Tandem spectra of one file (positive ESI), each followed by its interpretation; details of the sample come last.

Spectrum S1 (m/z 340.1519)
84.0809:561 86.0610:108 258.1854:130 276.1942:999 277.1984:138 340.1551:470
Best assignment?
Ion formula probably C18H23NNaO4+. This scan alone may not settle the call. Elutes at 3.2 min.

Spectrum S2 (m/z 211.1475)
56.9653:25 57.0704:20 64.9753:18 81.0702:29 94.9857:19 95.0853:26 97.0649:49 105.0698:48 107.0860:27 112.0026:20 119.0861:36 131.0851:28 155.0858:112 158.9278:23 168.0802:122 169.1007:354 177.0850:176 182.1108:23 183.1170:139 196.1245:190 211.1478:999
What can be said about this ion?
The ion is C16H19+. This scan alone may not settle the call. Elutes at 5.8 min.
Peaks:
m/z 211.1478 precursor
m/z 196.1245 C15H16+•
m/z 183.1170 C14H15+ loss of C2H4
m/z 169.1007 C13H13+ loss of C3H6
m/z 155.0858 C12H11+ loss of C4H8
m/z 131.0851 C10H11+ loss of C6H8
m/z 119.0861 C9H11+ loss of C7H8
m/z 107.0860 C8H11+
m/z 105.0698 C8H9+
m/z 95.0853 C7H11+
m/z 81.0702 C6H9+
m/z 57.0704 C4H9+

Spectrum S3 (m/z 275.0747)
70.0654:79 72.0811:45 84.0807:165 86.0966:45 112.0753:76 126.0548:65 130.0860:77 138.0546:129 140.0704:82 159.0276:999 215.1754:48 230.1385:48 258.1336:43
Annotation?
Likely Deoxyinosine, O=c1[nH]cnc2c1ncn2C1CC(O)C(CO)O1 (C10H12N4O4, [M+Na]+). Elutes at 0.5 min.
Ranked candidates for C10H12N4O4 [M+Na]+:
0.72 Deoxyinosine, O=c1[nH]cnc2c1ncn2C1CC(O)C(CO)O1
0.28 other
Peaks:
m/z 159.0276 C5H4N4NaO+
m/z 140.0704 C7H10NO2+
m/z 138.0546 C7H8NO2+
m/z 126.0548 C6H8NO2+
m/z 112.0753 C6H10NO+
m/z 84.0807 C5H10N+
m/z 72.0811 C4H10N+
m/z 70.0654 C4H8N+

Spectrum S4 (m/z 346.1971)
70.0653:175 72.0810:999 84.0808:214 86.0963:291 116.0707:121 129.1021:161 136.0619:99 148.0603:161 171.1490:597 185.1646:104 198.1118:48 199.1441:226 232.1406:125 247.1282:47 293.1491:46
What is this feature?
Tentatively Val-Val-Glu, CC(C)C(N)C(=O)NC(C(=O)NC(CCC(=O)O)C(=O)O)C(C)C or a related isomer (C15H27N3O6, [M+H]+). Elutes at 0.4 min.
Ranked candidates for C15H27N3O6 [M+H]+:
0.42 Val-Val-Glu, CC(C)C(N)C(=O)NC(C(=O)NC(CCC(=O)O)C(=O)O)C(C)C
0.03 Val-Glu-Val, CC(C)C(N)C(=O)NC(CCC(=O)O)C(=O)NC(C(=O)O)C(C)C
0.55 other
Peaks:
m/z 293.1491 C15H21N2O4+ loss of 2 H2O + NH3
m/z 247.1282 C10H19N2O5+ loss of C5H9NO
m/z 199.1441 C10H19N2O2+
m/z 198.1118 C10H16NO3+
m/z 185.1646 C10H21N2O+
m/z 171.1490 C9H19N2O+
m/z 148.0603 C5H10NO4+
m/z 129.1021 C6H13N2O+
m/z 116.0707 C5H10NO2+
m/z 86.0963 C5H12N+
m/z 84.0808 C5H10N+
m/z 72.0810 C4H10N+
m/z 70.0653 C4H8N+

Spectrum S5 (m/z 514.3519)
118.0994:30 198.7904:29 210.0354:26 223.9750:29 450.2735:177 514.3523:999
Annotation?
Ion formula probably C31H48NO5+. This ion alone may not settle the call. Elutes at 5.2 min.

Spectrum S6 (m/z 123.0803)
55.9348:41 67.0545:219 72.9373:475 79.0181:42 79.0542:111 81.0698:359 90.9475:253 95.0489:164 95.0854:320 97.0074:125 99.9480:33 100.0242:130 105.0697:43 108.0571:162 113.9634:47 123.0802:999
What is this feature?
The ion is C8H11O+. Elutes at 3.0 min.
Peaks:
m/z 123.0802 precursor
m/z 108.0571 C7H8O+•
m/z 105.0697 C8H9+ loss of H2O
m/z 95.0854 C7H11+ loss of CO
m/z 95.0489 C6H7O+ loss of C2H4
m/z 81.0698 C6H9+ loss of C2H2O
m/z 79.0542 C6H7+ loss of C2H4O
m/z 79.0181 C5H3O+ loss of C3H8
m/z 67.0545 C5H7+ loss of C3H4O

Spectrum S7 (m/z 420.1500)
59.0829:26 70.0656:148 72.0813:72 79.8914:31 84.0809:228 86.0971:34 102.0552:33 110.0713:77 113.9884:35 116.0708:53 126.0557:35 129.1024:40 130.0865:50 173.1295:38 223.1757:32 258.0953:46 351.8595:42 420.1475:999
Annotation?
By mass alone: 130.0865 C6H12NO2+, 129.1024 C6H13N2O+, 116.0708 C5H10NO2+, 102.0552 C4H8NO2+, 86.0971 C5H12N+, 84.0809 C5H10N+, 72.0813 C4H10N+, 70.0656 C4H8N+. Commonly read as 84.0809 (lysine or pipecolate immonium), 70.0656 (proline immonium), though other structures fit. No confident formula. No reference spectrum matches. Elutes at 0.3 min.

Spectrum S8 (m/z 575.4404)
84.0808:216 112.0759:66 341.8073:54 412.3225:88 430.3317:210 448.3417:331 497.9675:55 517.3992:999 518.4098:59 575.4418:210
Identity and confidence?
Candidate ion formulas, none certain: C34H59N2O5+ (score 0.66, explains 83%). Under C34H59N2O5+: main product ions: 517.3992 C31H53N2O4+, 448.3417 C27H46NO4+, 430.3317 C27H44NO3+, 412.3225 C27H42NO2+, 112.0759 C6H10NO+, 84.0808 C5H10N+. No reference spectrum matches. Elutes at 4.3 min.

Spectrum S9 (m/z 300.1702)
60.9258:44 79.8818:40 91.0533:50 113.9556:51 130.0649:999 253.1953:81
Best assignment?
C17H22N3O2+; most likely C17H21N3O2 as [M+H]+. No structure assigned. Elutes at 3.5 min.
Peaks:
m/z 130.0649 C9H8N+
m/z 91.0533 C7H7+

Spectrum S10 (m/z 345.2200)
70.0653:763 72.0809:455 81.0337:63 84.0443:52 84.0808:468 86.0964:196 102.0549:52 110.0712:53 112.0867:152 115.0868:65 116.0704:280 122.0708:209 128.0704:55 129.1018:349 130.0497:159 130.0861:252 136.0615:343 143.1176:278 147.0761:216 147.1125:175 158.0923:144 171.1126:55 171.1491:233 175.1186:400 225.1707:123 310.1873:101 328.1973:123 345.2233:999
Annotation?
Candidate ion formulas, none certain: C17H33N2O3S+ (score 0.57, explains 66%). Top candidate: [M+H]+ of C17H32N2O3S. Under C17H33N2O3S+: fragments: 171.1491 C9H19N2O+, 171.1126 C8H15N2O2+, 147.1125 C6H15N2O2+, 147.0761 C5H11N2O3+, 143.1176 C7H15N2O+, 130.0861 C6H12NO2+, 130.0497 C5H8NO3+, 129.1018 C6H13N2O+, 128.0704 C6H10NO2+, 116.0704 C5H10NO2+, 115.0868 C5H11N2O+, 102.0549 C4H8NO2+, 86.0964 C5H12N+, 84.0808 C5H10N+, 84.0443 C4H6NO+, 81.0337 C5H5O+, 72.0809 C4H10N+, 70.0653 C4H8N+. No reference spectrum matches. Elutes at 0.4 min.

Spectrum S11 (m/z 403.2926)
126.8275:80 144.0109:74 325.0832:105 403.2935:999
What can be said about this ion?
The ion is C22H40N2NaO3+. This ion alone may not settle the call. Elutes at 4.9 min.

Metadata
Sample origin: Mus musculus
Instrument: Q Exactive
Material: stool
Time: necropsy
Sleep: ad libitum
Extract: methanol-water (1:1)
Latitude and longitude as deposited: 42.06 N, 87.67 W
Strain: C57BL/6N
Treatment: BBS (control)
Method: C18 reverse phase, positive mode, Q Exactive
Study: ONR Primary - Stool
Repository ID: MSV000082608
